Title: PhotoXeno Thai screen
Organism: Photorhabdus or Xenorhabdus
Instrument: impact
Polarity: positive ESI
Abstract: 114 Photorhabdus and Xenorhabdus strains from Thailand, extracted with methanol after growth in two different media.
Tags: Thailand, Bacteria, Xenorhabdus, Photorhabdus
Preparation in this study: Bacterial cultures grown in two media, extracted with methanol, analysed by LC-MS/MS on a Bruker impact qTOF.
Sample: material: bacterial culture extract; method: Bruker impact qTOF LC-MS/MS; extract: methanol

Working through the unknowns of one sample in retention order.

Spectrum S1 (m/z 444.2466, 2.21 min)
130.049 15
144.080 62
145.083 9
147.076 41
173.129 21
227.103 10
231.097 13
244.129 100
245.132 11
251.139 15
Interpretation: Ion C19H34N5O7+, likely [M+H]+ of C19H33N5O7; structure open. This scan alone may not settle the call.
Assigned peaks: m/z 251.139 C16H17N3+• | m/z 231.097 C9H15N2O5+ | m/z 227.103 C10H15N2O4+ | m/z 147.076 C5H11N2O3+ | m/z 144.080 C10H10N+ | m/z 130.049 C5H8NO3+

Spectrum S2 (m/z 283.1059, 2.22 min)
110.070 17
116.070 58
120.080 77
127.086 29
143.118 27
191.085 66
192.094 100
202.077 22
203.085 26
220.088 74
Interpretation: Composition C14H16N2NaO3+; not identified further. This ion alone may not settle the call.

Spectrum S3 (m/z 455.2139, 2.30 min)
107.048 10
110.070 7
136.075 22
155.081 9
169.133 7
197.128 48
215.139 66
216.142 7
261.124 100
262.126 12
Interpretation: Ion C20H31N4O8+, likely [M+H]+ of C20H30N4O8; structure open.
Assigned peaks: m/z 215.139 C10H19N2O3+ | m/z 197.128 C10H17N2O2+ | m/z 169.133 C9H17N2O+ | m/z 155.081 C7H11N2O2+ | m/z 136.075 C8H10NO+ | m/z 110.070 C5H8N3+ | m/z 107.048 C7H7O+
Chance of each structure for C20H30N4O8 [M+H]+: CC(C)C(NC(=O)C1CCCN1C(=O)C(CCC(=O)O)NC(=O)C1CCC(=O)N1)C(=O)O (in silico): 13% | not listed: 87%

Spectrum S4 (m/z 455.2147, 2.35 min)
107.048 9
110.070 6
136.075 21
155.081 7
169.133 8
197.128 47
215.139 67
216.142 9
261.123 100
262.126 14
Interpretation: Ion C20H31N4O8+, likely [M+H]+ of C20H30N4O8; structure open.
Assigned peaks: m/z 261.123 C14H17N2O3+ | m/z 215.139 C10H19N2O3+ | m/z 197.128 C10H17N2O2+ | m/z 169.133 C9H17N2O+ | m/z 155.081 C7H11N2O2+ | m/z 136.075 C8H10NO+ | m/z 110.070 C5H8N3+ | m/z 107.048 C7H7O+
Chance of each structure for C20H30N4O8 [M+H]+: CC(C)C(NC(=O)C1CCCN1C(=O)C(CCC(=O)O)NC(=O)C1CCC(=O)N1)C(=O)O (in silico): 13% | not listed: 87%

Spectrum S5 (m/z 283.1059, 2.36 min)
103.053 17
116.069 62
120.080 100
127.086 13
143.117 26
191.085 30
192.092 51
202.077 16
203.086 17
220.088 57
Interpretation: Composition C14H16N2NaO3+; not identified further. This ion alone may not settle the call.

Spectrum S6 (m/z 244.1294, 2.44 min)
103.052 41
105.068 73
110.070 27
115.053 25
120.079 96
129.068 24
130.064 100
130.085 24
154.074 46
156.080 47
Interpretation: Candidate ion formulas, none certain: C10H18N3O4+ (74% of fragment height).

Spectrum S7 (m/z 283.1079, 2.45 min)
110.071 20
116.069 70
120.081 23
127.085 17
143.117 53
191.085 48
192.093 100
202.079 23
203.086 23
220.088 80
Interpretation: Reads as metal adduct ion.

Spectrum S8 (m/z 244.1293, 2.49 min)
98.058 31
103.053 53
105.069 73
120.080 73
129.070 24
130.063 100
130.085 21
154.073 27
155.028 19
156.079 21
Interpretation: Fragments with one fitting formula: 120.080 C8H10N+, 105.069 C8H9+. Possible markers: 120.080 (phenylalanine immonium). Candidate ion formulas, none certain: C10H18N3O4+ (70% of fragment height).

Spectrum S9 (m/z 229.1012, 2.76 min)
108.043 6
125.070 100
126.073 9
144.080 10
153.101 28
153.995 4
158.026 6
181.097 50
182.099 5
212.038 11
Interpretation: Tentatively cyclo(methionylpropyl), CSCCC1NC(=O)C2CCCN2C1=O or a related isomer (C10H16N2O2S, [M+H]+).
Assigned peaks: m/z 181.097 C9H13N2O2+ | m/z 158.026 C6H8NO2S+ | m/z 153.101 C8H13N2O+ | m/z 144.080 C10H10N+ | m/z 125.070 C6H9N2O+ | m/z 108.043 C6H6NO+
Chance of each structure for C10H16N2O2S [M+H]+: cyclo(methionylpropyl), CSCCC1NC(=O)C2CCCN2C1=O: 52% | not listed: 48%

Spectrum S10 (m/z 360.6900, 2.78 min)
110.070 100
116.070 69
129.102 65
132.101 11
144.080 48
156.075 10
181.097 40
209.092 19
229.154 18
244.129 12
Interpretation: Fragments with one fitting formula: 144.080 C10H10N+, 116.070 C5H10NO2+.

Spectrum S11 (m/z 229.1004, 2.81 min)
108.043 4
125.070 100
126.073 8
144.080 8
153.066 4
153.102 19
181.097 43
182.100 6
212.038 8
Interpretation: Tentatively cyclo(methionylpropyl), CSCCC1NC(=O)C2CCCN2C1=O or a related isomer (C10H16N2O2S, [M+H]+).
Assigned peaks: m/z 181.097 C9H13N2O2+ | m/z 153.102 C8H13N2O+ | m/z 144.080 C10H10N+ | m/z 125.070 C6H9N2O+
Chance of each structure for C10H16N2O2S [M+H]+: cyclo(methionylpropyl), CSCCC1NC(=O)C2CCCN2C1=O: 56% | not listed: 44%

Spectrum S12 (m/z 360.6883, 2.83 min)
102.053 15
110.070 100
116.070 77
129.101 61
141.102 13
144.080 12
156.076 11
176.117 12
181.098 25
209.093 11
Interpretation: Fragments with one fitting formula: 144.080 C10H10N+, 116.070 C5H10NO2+, 102.053 C4H8NO2+.

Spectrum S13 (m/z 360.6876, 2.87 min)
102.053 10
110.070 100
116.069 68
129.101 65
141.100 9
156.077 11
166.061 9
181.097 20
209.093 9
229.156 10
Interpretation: Fragments with one fitting formula: 116.069 C5H10NO2+, 102.053 C4H8NO2+.

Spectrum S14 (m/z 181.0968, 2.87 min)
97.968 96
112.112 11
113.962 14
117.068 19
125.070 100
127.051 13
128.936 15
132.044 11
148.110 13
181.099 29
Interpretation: Ion formula probably C9H13N2O2+. May be an in-source fragment. Much of the strong signal is not assigned to this ion.

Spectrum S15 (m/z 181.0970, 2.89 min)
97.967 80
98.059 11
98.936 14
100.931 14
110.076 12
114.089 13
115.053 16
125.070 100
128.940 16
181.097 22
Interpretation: Ion formula probably C9H13N2O2+. Much of the strong signal is not assigned to this ion.

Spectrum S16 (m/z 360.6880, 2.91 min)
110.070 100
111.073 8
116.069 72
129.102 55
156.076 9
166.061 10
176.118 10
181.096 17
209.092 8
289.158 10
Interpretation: Fragments with one fitting formula: 116.069 C5H10NO2+.

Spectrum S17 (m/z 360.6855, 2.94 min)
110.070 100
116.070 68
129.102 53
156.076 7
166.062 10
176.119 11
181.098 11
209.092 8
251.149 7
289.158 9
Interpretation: Fragments with one fitting formula: 116.070 C5H10NO2+, 110.070 C5H8N3+. Possible markers: 110.070 (histidine immonium).

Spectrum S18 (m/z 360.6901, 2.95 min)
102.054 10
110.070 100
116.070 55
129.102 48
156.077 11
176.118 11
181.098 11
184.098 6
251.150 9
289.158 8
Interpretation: Fragments with one fitting formula: 116.070 C5H10NO2+, 102.054 C4H8NO2+.

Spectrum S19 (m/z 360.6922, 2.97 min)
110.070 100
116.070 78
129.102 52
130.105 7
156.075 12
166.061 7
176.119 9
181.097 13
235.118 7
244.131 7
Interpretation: Fragments with one fitting formula: 116.070 C5H10NO2+, 110.070 C5H8N3+. Possible markers: 110.070 (histidine immonium).

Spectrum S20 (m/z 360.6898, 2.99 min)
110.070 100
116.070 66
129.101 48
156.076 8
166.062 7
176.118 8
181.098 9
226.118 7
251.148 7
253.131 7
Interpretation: Fragments with one fitting formula: 116.070 C5H10NO2+.

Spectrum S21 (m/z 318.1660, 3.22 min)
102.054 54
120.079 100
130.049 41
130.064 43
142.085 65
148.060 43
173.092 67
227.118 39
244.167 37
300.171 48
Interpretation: Ion formula probably C13H24N3O6+.
Assigned peaks: m/z 173.092 C7H13N2O3+ | m/z 148.060 C5H10NO4+ | m/z 142.085 C7H12NO2+ | m/z 130.064 C9H8N+ | m/z 130.049 C5H8NO3+ | m/z 120.079 C8H10N+ | m/z 102.054 C4H8NO2+

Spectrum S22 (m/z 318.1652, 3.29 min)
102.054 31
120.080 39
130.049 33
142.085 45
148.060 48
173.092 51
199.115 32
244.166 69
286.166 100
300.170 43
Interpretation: Ion formula probably C13H24N3O6+. This spectrum alone may not be enough to confirm it.

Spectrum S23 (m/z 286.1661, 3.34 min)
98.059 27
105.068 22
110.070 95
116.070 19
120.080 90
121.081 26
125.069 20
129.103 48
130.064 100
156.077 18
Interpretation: Ion formula probably C15H20N5O+.
Assigned peaks: m/z 130.064 C9H8N+ | m/z 125.069 C6H9N2O+ | m/z 120.080 C8H10N+ | m/z 110.070 C5H8N3+ | m/z 98.059 C5H8NO+

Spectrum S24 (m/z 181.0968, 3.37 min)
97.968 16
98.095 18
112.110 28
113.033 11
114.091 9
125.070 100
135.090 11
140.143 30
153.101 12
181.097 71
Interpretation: Ion formula probably C9H13N2O2+.
Assigned peaks: m/z 181.097 C9H13N2O2+ (precursor) | m/z 153.101 C8H13N2O+ | m/z 135.090 C8H11N2+ | m/z 125.070 C6H9N2O+ | m/z 114.091 C6H12NO+ | m/z 113.033 C4H5N2O2+ | m/z 98.095 C6H12N+

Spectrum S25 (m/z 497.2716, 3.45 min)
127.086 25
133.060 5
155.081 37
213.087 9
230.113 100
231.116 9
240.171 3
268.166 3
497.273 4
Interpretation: Tentatively CCC(C)C(NC(=O)C1CCCN1C(=O)CN)C(=O)N1CCCC1C(=O)NC(CC(N)=O)C(=O)O or a related isomer (C22H36N6O7, [M+H]+).
Assigned peaks: m/z 497.273 C22H37N6O7+ (precursor) | m/z 213.087 C10H9N6+ | m/z 155.081 C7H11N2O2+ | m/z 133.060 C4H9N2O3+ | m/z 127.086 C6H11N2O+
Chance of each structure for C22H36N6O7 [M+H]+: CCC(C)C(NC(=O)C1CCCN1C(=O)CN)C(=O)N1CCCC1C(=O)NC(CC(N)=O)C(=O)O: 30% | CC(C)CC(NC(=O)C1CCCN1C(=O)CN)C(=O)N1CCCC1C(=O)NC(CC(N)=O)C(=O)O (in silico): 10% | not listed: 60%

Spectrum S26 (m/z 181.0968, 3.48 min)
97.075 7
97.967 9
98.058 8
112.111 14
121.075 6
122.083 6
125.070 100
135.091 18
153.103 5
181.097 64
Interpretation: Neutral losses: CH2O2 to 135.091. Candidate ion formulas, none certain: C9H13N2O2+ (62% of fragment height). If right, neutral C9H12N2O2, [M+H]+. If C9H13N2O2+: peaks explained: 135.091 C8H11N2+, 125.070 C6H9N2O+, 121.075 C7H9N2+, 97.075 C5H9N2+.

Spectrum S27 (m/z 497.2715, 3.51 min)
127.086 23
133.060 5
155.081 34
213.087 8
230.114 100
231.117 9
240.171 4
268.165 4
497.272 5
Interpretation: Tentatively CCC(C)C(NC(=O)C1CCCN1C(=O)CN)C(=O)N1CCCC1C(=O)NC(CC(N)=O)C(=O)O or a related isomer (C22H36N6O7, [M+H]+). Class: Polypeptides.
Assigned peaks: m/z 497.272 C22H37N6O7+ (precursor) | m/z 155.081 C7H11N2O2+ | m/z 133.060 C4H9N2O3+ | m/z 127.086 C6H11N2O+
Chance of each structure for C22H36N6O7 [M+H]+: CCC(C)C(NC(=O)C1CCCN1C(=O)CN)C(=O)N1CCCC1C(=O)NC(CC(N)=O)C(=O)O: 30% | CC(C)CC(NC(=O)C1CCCN1C(=O)CN)C(=O)N1CCCC1C(=O)NC(CC(N)=O)C(=O)O (in silico): 10% | not listed: 60%

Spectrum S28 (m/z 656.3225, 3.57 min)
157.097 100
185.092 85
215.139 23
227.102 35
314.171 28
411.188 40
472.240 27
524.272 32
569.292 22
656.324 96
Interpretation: Tentatively CCC(C)C(NC(=O)C(CCC(=O)O)NC(=O)C1CCCN1C(=O)C1CCCN1C(=O)C(N)CO)C(=O)NC(CC(N)=O)C(=O)O or a related isomer (C28H45N7O11, [M+H]+).
Assigned peaks: m/z 656.324 C28H46N7O11+ (precursor) | m/z 411.188 C20H29NO8+• | m/z 215.139 C10H19N2O3+ | m/z 185.092 C11H11N3+• | m/z 157.097 C7H13N2O2+
Chance of each structure for C28H45N7O11 [M+H]+: CCC(C)C(NC(=O)C(CCC(=O)O)NC(=O)C1CCCN1C(=O)C1CCCN1C(=O)C(N)CO)C(=O)NC(CC(N)=O)C(=O)O: 20% | not listed: 80%

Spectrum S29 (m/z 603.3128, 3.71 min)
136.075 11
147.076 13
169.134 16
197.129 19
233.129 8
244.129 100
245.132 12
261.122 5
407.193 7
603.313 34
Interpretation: [M+H]+ of C29H42N6O8; probably CC(C)C(N)C(=O)N1CCCC1C(=O)NC(Cc1ccc(O)cc1)C(=O)N1CCCC1C(=O)NC(CCC(N)=O)C(=O)O or a near isomer. Class: Polypeptides.
Assigned peaks: m/z 603.313 C29H43N6O8+ (precursor) | m/z 407.193 C24H27N2O4+ | m/z 261.122 C14H17N2O3+ | m/z 147.076 C5H11N2O3+ | m/z 136.075 C8H10NO+
Chance of each structure for C29H42N6O8 [M+H]+: CC(C)C(N)C(=O)N1CCCC1C(=O)NC(Cc1ccc(O)cc1)C(=O)N1CCCC1C(=O)NC(CCC(N)=O)C(=O)O: 77% | not listed: 23%

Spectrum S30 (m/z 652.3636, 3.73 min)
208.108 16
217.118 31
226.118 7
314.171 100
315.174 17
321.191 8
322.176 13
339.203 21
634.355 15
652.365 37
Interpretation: Ion C30H50N7O9+, likely [M+H]+ of C30H49N7O9; structure open.
Assigned peaks: m/z 652.365 C30H50N7O9+ (precursor) | m/z 634.355 C30H48N7O8+
Chance of each structure for C30H49N7O9 [M+H]+: CC(C)CC(NC(=O)C1CCCN1C(=O)C(N)CCC(N)=O)C(=O)N1CCCC1C(=O)N1CCCC1C(=O)NC(C(=O)O)C(C)O (in silico): 13% | not listed: 87%

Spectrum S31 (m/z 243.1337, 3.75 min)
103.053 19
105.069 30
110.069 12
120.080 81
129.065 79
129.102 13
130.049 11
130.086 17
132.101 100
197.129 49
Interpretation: Ion C11H19N2O4+, likely [M+H]+ of C11H18N2O4; structure open.
Assigned peaks: m/z 132.101 C6H14NO2+ | m/z 130.086 C6H12NO2+ | m/z 130.049 C5H8NO3+ | m/z 129.065 C5H9N2O2+ | m/z 120.080 C8H10N+ | m/z 105.069 C8H9+ | m/z 103.053 C8H7+
Chance of each structure for C11H18N2O4 [M+H]+: Pyroglutamylleucine, CC(C)CC(NC(=O)C1CCC(=O)N1)C(=O)O: 11% | CC(C)CC1NC(=O)C(CCC(=O)O)NC1=O: 5% | not listed: 84%

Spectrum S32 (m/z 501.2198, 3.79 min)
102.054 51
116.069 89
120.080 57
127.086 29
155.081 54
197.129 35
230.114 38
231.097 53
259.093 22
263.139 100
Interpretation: Fragments with one fitting formula: 120.080 C8H10N+, 116.069 C5H10NO2+, 102.054 C4H8NO2+. Possible markers: 120.080 (phenylalanine immonium).

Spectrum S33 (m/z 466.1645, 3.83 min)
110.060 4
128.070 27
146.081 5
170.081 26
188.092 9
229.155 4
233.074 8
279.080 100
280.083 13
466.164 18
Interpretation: Fragments with one fitting formula: 146.081 C6H12NO3+. Candidate ion formulas, none certain: C21H28N3O7S+ (97% of fragment height).

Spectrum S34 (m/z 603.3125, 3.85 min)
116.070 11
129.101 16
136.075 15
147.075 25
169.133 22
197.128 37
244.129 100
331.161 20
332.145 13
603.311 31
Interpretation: Ion formula probably C29H43N6O8+.
Assigned peaks: m/z 603.311 C29H43N6O8+ (precursor) | m/z 197.128 C10H17N2O2+ | m/z 169.133 C9H17N2O+ | m/z 147.075 C5H11N2O3+ | m/z 136.075 C8H10NO+ | m/z 116.070 C5H10NO2+
Chance of each structure for C29H42N6O8 [M+H]+: CC(C)C(N)C(=O)N1CCCC1C(=O)NC(Cc1ccc(O)cc1)C(=O)N1CCCC1C(=O)NC(CCC(N)=O)C(=O)O: 39% | CC(C)C(NC(=O)C1CCCN1)C(=O)NC(Cc1ccc(O)cc1)C(=O)NC(CCC(N)=O)C(=O)N1CCCC1C(=O)O (in silico): 3% | not listed: 58%
